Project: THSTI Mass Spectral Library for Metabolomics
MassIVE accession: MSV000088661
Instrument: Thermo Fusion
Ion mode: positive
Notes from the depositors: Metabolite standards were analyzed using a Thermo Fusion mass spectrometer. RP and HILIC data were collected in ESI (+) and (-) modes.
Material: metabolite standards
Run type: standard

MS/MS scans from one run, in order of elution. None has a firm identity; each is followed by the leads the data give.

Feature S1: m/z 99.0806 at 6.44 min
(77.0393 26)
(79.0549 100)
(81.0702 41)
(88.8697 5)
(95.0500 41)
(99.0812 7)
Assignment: Ion C6H11O+, likely [M+H]+ of C6H10O; structure open.

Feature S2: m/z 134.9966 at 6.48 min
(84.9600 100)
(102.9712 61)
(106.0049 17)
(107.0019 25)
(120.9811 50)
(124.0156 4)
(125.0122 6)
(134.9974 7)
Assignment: Reads as inorganic or metal-containing ion. (p = 0.80)

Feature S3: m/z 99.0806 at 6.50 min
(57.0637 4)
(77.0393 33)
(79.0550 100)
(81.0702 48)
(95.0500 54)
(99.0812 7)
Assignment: Ion C6H11O+, likely [M+H]+ of C6H10O; structure open.

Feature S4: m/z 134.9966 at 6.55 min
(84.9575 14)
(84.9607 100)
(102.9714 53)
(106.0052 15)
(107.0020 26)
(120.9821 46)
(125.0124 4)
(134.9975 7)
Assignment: Reads as calcium adduct ion (CaC3H6NONa+). (p = 0.59)

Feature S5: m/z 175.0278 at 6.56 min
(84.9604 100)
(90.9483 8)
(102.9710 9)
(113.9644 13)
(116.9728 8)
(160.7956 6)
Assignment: Reads as inorganic or metal-containing ion. (p = 0.80)

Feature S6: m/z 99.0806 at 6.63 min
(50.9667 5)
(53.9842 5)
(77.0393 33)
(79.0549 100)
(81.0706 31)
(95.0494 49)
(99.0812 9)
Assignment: Ion C6H11O+, likely [M+H]+ of C6H10O; structure open.

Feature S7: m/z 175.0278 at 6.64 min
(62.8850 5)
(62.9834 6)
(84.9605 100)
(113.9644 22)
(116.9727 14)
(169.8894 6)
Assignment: Reads as inorganic or metal-containing ion. A better scan would help confirm this. (p = 0.78)

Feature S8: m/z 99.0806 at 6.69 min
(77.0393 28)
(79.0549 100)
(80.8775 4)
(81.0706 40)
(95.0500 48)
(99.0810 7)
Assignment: Ion C6H11O+, likely [M+H]+ of C6H10O; structure open.

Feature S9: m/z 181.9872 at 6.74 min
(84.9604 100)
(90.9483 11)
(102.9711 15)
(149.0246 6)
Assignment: Reads as inorganic or metal-containing ion. A better scan would help confirm this. (p = 0.78)

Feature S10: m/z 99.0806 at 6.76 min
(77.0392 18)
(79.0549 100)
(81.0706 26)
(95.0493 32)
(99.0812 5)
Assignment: Ion C6H11O+, likely [M+H]+ of C6H10O; structure open.

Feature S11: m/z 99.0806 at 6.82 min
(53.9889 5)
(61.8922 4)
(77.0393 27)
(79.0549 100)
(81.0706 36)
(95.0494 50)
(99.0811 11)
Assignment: Ion C6H11O+, likely [M+H]+ of C6H10O; structure open.

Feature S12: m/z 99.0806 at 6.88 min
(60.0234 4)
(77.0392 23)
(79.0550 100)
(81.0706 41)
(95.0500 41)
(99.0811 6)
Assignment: Ion C6H11O+, likely [M+H]+ of C6H10O; structure open.

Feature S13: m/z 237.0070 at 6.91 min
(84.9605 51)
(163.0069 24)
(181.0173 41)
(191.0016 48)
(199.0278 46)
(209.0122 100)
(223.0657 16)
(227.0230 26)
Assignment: Reads as metal adduct ion. (p = 0.57)

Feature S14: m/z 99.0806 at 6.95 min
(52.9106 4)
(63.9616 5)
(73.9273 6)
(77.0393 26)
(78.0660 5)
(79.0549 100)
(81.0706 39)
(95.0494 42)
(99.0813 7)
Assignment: Ion C6H11O+, likely [M+H]+ of C6H10O; structure open.

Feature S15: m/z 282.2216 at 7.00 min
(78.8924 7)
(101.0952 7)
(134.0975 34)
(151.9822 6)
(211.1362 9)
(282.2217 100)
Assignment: Ion formula C20H28N+; adduct and structure open. A better scan would help confirm this.
